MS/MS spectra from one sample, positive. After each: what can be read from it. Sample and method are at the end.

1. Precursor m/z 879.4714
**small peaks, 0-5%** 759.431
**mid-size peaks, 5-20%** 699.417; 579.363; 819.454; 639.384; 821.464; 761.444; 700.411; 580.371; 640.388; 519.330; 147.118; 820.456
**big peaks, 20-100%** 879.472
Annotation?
Ion formula probably C44H72NaO16+. RT 7.0 min.
Fragment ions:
- 579.363 C34H52NaO6+
- 580.371 C34H53NaO6+•
- 639.384 C36H56NaO8+
- 700.411 C38H61NaO10+•
- 819.454 C44H67O14+ (loss of H5NaO2)
- 879.472 C44H72NaO16+ precursor

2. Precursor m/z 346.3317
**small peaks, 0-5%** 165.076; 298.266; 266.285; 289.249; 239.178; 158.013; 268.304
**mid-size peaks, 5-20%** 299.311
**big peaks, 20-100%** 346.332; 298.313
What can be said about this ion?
Ion formula probably C20H44NO3+. This scan alone may not settle the call. RT 7.0 min.

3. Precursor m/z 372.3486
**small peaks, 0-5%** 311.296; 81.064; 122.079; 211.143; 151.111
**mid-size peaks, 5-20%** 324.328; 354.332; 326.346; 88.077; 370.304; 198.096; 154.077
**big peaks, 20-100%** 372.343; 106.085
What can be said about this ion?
Small ions: 106.085 C4H12NO2+. RT 7.2 min.

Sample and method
Sample origin: Homo sapiens
Acquired on: maXis
Preparation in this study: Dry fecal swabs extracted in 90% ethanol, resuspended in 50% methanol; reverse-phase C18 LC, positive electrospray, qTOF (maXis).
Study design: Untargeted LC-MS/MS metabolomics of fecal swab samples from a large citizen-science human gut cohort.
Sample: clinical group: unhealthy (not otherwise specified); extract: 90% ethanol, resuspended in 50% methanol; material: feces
Title: AmericanGut3K dataset
Keywords: Fecal
MassIVE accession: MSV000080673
